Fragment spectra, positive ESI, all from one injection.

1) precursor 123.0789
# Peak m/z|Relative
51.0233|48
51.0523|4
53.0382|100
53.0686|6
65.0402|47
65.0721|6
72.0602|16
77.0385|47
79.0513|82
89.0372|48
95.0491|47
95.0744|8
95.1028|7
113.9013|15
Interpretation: C8H11O+; most likely C8H10O as [M+H]+. No structure assigned. Eluted at 37.7 min.
Possible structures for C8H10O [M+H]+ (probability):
  12% Ethyl phenyl ether, CCOc1ccccc1
  6% 4-Methylanisole, COc1ccc(C)cc1
  3% 3-Methylanisole, COc1cccc(C)c1
  79% none of these
Fragment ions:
  m/z 51.0233 C4H3+
  m/z 53.0382 C4H5+
  m/z 77.0385 C6H5+
  m/z 89.0372 C7H5+
  m/z 95.0491 C6H7O+

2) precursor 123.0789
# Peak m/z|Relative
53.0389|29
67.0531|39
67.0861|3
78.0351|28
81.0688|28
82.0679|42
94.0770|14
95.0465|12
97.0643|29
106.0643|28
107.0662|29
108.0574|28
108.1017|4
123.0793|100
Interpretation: Composition C8H11O+; not identified further. A better scan would help confirm this. Eluted at 37.8 min.

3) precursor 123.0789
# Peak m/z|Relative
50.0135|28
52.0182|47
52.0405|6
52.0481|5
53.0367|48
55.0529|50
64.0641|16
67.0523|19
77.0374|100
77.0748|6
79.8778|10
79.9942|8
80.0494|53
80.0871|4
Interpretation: Best ion formula, uncertain: C8H11O+. Some main peaks are unassigned, so the spectrum may be mixed. Eluted at 37.8 min.

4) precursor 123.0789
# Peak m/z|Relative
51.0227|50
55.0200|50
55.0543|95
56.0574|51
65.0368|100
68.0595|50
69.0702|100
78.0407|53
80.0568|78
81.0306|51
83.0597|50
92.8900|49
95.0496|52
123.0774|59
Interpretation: Low-mass fragments fit 83.0597 C4H7N2+, 69.0702 C5H9+, 55.0543 C4H7+, 51.0227 C4H3+. Eluted at 37.9 min.

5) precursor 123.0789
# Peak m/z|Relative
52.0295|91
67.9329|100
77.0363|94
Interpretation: Best ion formula, uncertain: C8H11O+. A better scan would help confirm this. Some main peaks are unassigned, so the spectrum may be mixed. Eluted at 37.9 min.

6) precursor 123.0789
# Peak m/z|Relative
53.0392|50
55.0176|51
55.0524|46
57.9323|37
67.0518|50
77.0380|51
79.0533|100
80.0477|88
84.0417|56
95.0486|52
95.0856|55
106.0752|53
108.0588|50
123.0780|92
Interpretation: Best ion formula, uncertain: C8H11O+. Eluted at 38.0 min.

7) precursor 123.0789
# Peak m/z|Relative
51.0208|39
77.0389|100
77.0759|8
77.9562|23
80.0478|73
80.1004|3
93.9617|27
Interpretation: Best ion formula, uncertain: C8H11O+. Some main peaks are unassigned, so the spectrum may be mixed. Eluted at 38.0 min.

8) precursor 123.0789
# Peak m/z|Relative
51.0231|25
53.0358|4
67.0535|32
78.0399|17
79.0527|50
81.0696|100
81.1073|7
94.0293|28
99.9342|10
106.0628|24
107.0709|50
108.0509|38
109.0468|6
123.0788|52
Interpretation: Composition C8H11O+; not identified further. A better scan would help confirm this. Eluted at 38.1 min.
Fragment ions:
  m/z 51.0231 C4H3+
  m/z 67.0535 C5H7+
  m/z 79.0527 C6H7+
  m/z 81.0696 C6H9+
  m/z 123.0788 C8H11O+ (precursor)

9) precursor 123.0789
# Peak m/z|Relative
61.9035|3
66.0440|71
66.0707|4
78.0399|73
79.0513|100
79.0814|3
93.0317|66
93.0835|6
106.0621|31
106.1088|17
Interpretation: Composition C8H11O+; not identified further. A better scan would help confirm this. Some main peaks are unassigned, so the spectrum may be mixed. Eluted at 38.1 min.

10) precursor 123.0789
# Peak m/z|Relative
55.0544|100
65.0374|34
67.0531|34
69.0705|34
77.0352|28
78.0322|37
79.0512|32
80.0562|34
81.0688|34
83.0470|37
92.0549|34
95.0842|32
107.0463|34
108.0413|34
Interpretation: Best ion formula, uncertain: C8H11O+. Eluted at 38.1 min.

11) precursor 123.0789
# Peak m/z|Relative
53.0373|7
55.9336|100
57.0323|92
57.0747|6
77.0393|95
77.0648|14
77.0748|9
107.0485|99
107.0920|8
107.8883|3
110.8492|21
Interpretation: Best ion formula, uncertain: C8H11O+. Eluted at 38.1 min.

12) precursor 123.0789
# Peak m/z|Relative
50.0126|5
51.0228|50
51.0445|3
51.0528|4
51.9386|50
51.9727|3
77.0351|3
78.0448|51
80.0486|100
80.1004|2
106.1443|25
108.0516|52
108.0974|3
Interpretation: Best ion formula, uncertain: C8H11O+. Some main peaks are unassigned, so the spectrum may be mixed. Eluted at 38.2 min.

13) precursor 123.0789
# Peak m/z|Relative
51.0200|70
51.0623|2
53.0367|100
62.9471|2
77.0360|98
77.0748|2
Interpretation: Composition C8H11O+; not identified further. A better scan would help confirm this. Some main peaks are unassigned, so the spectrum may be mixed. Eluted at 38.3 min.

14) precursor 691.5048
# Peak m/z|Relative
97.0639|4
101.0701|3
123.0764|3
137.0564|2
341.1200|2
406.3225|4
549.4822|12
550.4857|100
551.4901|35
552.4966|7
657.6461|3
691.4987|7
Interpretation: Composition C37H73NO8P+; not identified further. The selected precursor is its M+1 isotope peak. Eluted at 38.3 min.

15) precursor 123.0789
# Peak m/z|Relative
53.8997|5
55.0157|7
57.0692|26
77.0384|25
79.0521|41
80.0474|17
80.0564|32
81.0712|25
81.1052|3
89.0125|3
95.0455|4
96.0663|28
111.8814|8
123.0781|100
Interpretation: Composition C8H11O+; not identified further. A better scan would help confirm this. Eluted at 38.4 min.

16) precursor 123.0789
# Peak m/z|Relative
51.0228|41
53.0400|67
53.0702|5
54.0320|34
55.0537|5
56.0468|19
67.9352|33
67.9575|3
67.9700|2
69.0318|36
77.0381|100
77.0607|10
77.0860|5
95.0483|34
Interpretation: C8H11O+; most likely C8H10O as [M+H]+. No structure assigned. Eluted at 38.4 min.

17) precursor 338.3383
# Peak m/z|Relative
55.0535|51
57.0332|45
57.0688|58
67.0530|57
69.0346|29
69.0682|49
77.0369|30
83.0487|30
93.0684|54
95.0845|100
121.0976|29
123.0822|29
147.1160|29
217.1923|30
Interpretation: Best ion formula, uncertain: C22H44NO+. Eluted at 38.5 min.
Fragment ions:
  m/z 55.0535 C4H7+
  m/z 57.0332 C3H5O+
  m/z 57.0688 C4H9+
  m/z 67.0530 C5H7+
  m/z 69.0682 C5H9+
  m/z 77.0369 C6H5+
  m/z 83.0487 C5H7O+
  m/z 93.0684 C7H9+
  m/z 95.0845 C7H11+
  m/z 147.1160 C11H15+

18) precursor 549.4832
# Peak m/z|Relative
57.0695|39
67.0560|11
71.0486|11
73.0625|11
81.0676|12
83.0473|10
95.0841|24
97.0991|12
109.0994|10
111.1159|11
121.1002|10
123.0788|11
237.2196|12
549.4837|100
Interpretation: Best ion formula, uncertain: C35H65O4+. Eluted at 38.5 min.

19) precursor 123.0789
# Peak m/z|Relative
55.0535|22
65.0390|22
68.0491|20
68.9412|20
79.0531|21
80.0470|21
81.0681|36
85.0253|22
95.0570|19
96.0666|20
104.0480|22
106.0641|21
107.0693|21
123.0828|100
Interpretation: Neutral losses: C2H2O to 81.0681. Low-mass fragments fit 79.0531 C6H7+, 68.0491 C4H6N+, 65.0390 C5H5+, 55.0535 C4H7+. Eluted at 38.6 min.

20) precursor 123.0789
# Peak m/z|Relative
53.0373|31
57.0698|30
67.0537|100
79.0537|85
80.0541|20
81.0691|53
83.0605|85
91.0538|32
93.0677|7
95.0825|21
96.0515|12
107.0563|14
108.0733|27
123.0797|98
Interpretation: Best ion formula, uncertain: C8H11O+. Eluted at 38.7 min.
Possible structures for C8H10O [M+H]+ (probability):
  14% 9-oxatricyclo[4.2.1.02,5]non-2(5)-ene, C1CC2=C1C1CCC2O1
  3% 5-methyl-2-methylidenehexa-3,5-dienal, C=C(C)C=CC(=C)C=O
  3% 7-methyl-5-oxatetracyclo[4.2.0.01,7.02,4]octane, CC12CC13C1CC1OC23
  80% none of these
Fragment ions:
  m/z 53.0373 C4H5+
  m/z 57.0698 C4H9+
  m/z 67.0537 C5H7+
  m/z 79.0537 C6H7+
  m/z 81.0691 C6H9+
  m/z 91.0538 C7H7+
  m/z 123.0797 C8H11O+ (precursor)

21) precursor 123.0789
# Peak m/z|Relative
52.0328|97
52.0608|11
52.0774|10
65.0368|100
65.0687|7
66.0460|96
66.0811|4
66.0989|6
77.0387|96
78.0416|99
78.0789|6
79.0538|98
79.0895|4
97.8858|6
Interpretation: C8H11O+; most likely C8H10O as [M+H]+. No structure assigned. Some main peaks are unassigned, so the spectrum may be mixed. Eluted at 38.7 min.

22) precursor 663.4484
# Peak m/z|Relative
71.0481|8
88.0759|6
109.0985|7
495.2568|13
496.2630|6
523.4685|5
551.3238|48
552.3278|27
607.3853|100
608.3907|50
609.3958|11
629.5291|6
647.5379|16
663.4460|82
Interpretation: C42H64O4P+; most likely C42H63O4P as [M+H]+. No structure assigned. A better scan would help confirm this. Eluted at 38.7 min.
Possible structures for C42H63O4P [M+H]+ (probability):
  36% Tris(2,4-di-tert-butylphenyl)phosphate, CC(C)(C)c1ccc(OP(=O)(Oc2ccc(C(C)(C)C)cc2C(C)(C)C)Oc2ccc(C(C)(C)C)cc2C(C)(C)C)c(C(C)(C)C)c1
  64% none of these
Fragment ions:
  m/z 71.0481 C4H7O+
  m/z 551.3238 C34H48O4P+
  m/z 607.3853 C38H56O4P+
  m/z 663.4460 C42H64O4P+ (precursor)

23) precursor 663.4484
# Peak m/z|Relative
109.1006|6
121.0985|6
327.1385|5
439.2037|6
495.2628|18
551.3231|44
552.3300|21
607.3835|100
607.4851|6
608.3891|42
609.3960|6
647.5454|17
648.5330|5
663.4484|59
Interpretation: C42H64O4P+; most likely C42H63O4P as [M+H]+. No structure assigned. A better scan would help confirm this. Eluted at 38.8 min.
Possible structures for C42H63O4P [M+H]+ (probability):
  36% Tris(2,4-di-tert-butylphenyl)phosphate, CC(C)(C)c1ccc(OP(=O)(Oc2ccc(C(C)(C)C)cc2C(C)(C)C)Oc2ccc(C(C)(C)C)cc2C(C)(C)C)c(C(C)(C)C)c1
  64% none of these
Fragment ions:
  m/z 109.1006 C8H13+
  m/z 495.2628 C30H40O4P+
  m/z 551.3231 C34H48O4P+
  m/z 552.3300 C34H49O4P+•
  m/z 607.3835 C38H56O4P+
  m/z 663.4484 C42H64O4P+ (precursor)

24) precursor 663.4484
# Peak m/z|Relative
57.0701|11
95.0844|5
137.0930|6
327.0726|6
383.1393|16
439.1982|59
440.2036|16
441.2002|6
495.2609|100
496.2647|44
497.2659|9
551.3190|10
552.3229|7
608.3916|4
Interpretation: Low-mass fragments fit 95.0844 C7H11+, 57.0701 C4H9+. Eluted at 38.8 min.

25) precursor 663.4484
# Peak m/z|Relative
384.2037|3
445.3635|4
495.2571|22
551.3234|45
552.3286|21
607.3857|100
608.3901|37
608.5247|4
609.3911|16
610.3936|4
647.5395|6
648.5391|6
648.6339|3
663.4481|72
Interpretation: Likely Tris(2,4-di-tert-butylphenyl)phosphate, CC(C)(C)c1ccc(OP(=O)(Oc2ccc(C(C)(C)C)cc2C(C)(C)C)Oc2ccc(C(C)(C)C)cc2C(C)(C)C)c(C(C)(C)C)c1 (C42H63O4P, [M+H]+). Class: Organic phosphoric acids and derivatives. Eluted at 38.8 min.
Possible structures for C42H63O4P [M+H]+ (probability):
  84% Tris(2,4-di-tert-butylphenyl)phosphate, CC(C)(C)c1ccc(OP(=O)(Oc2ccc(C(C)(C)C)cc2C(C)(C)C)Oc2ccc(C(C)(C)C)cc2C(C)(C)C)c(C(C)(C)C)c1
  16% none of these
Fragment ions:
  m/z 551.3234 C34H48O4P+
  m/z 607.3857 C38H56O4P+
  m/z 663.4481 C42H64O4P+ (precursor)

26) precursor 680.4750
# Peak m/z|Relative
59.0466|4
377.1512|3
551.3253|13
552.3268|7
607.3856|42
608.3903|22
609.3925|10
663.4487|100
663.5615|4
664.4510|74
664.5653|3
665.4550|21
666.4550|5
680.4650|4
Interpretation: [M+NH4]+ of C42H63O4P; best candidate, uncertain: Tris(2,4-di-tert-butylphenyl)phosphate, CC(C)(C)c1ccc(OP(=O)(Oc2ccc(C(C)(C)C)cc2C(C)(C)C)Oc2ccc(C(C)(C)C)cc2C(C)(C)C)c(C(C)(C)C)c1. This ion alone may not settle the call. Eluted at 38.8 min.
Fragment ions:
  m/z 551.3253 C34H48O4P+
  m/z 607.3856 C38H56O4P+
  m/z 608.3903 C38H57O4P+•
  m/z 663.4487 C42H64O4P+
  m/z 666.4550 C41H65NO4P+

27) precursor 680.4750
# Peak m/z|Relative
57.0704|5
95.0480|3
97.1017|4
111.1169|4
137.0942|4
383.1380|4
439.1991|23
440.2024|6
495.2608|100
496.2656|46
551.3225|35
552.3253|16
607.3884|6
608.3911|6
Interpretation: Tentatively Tris(2,4-di-tert-butylphenyl)phosphate, CC(C)(C)c1ccc(OP(=O)(Oc2ccc(C(C)(C)C)cc2C(C)(C)C)Oc2ccc(C(C)(C)C)cc2C(C)(C)C)c(C(C)(C)C)c1 or a related isomer (C42H63O4P, [M+NH4]+). Eluted at 38.8 min.
Possible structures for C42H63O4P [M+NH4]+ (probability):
  39% Tris(2,4-di-tert-butylphenyl)phosphate, CC(C)(C)c1ccc(OP(=O)(Oc2ccc(C(C)(C)C)cc2C(C)(C)C)Oc2ccc(C(C)(C)C)cc2C(C)(C)C)c(C(C)(C)C)c1
  3% tris(3,5-ditert-butylphenyl) phosphate, CC(C)(C)c1cc(OP(=O)(Oc2cc(C(C)(C)C)cc(C(C)(C)C)c2)Oc2cc(C(C)(C)C)cc(C(C)(C)C)c2)cc(C(C)(C)C)c1
  58% none of these
Fragment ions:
  m/z 57.0704 C4H9+
  m/z 383.1380 C22H24O4P+
  m/z 439.1991 C26H32O4P+
  m/z 495.2608 C30H40O4P+
  m/z 551.3225 C34H48O4P+
  m/z 607.3884 C38H56O4P+

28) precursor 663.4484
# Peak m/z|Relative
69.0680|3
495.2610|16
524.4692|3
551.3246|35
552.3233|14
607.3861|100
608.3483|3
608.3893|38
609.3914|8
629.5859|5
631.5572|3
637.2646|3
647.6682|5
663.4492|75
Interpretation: Likely Tris(2,4-di-tert-butylphenyl)phosphate, CC(C)(C)c1ccc(OP(=O)(Oc2ccc(C(C)(C)C)cc2C(C)(C)C)Oc2ccc(C(C)(C)C)cc2C(C)(C)C)c(C(C)(C)C)c1 (C42H63O4P, [M+H]+). A better scan would help confirm this. Eluted at 38.9 min.
Possible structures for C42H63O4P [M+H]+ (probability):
  77% Tris(2,4-di-tert-butylphenyl)phosphate, CC(C)(C)c1ccc(OP(=O)(Oc2ccc(C(C)(C)C)cc2C(C)(C)C)Oc2ccc(C(C)(C)C)cc2C(C)(C)C)c(C(C)(C)C)c1
  3% tris(3,5-ditert-butylphenyl) phosphate, CC(C)(C)c1cc(OP(=O)(Oc2cc(C(C)(C)C)cc(C(C)(C)C)c2)Oc2cc(C(C)(C)C)cc(C(C)(C)C)c2)cc(C(C)(C)C)c1
  20% none of these
Fragment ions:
  m/z 495.2610 C30H40O4P+
  m/z 551.3246 C34H48O4P+
  m/z 607.3861 C38H56O4P+
  m/z 663.4492 C42H64O4P+ (precursor)

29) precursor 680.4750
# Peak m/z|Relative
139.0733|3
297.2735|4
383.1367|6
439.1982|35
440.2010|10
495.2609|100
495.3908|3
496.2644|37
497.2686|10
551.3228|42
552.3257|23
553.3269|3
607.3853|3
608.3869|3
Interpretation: Best ion formula, uncertain: C42H67NO4P+. Eluted at 38.9 min.
Possible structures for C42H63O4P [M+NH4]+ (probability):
  30% Tris(2,4-di-tert-butylphenyl)phosphate, CC(C)(C)c1ccc(OP(=O)(Oc2ccc(C(C)(C)C)cc2C(C)(C)C)Oc2ccc(C(C)(C)C)cc2C(C)(C)C)c(C(C)(C)C)c1
  70% none of these
Fragment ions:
  m/z 383.1367 C22H24O4P+
  m/z 439.1982 C26H32O4P+
  m/z 495.2609 C30H40O4P+
  m/z 551.3228 C34H48O4P+

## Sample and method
Acquired on: 6520 Quadrupole Time-of-Flight LC/MS
This injection: run type: blank
Title: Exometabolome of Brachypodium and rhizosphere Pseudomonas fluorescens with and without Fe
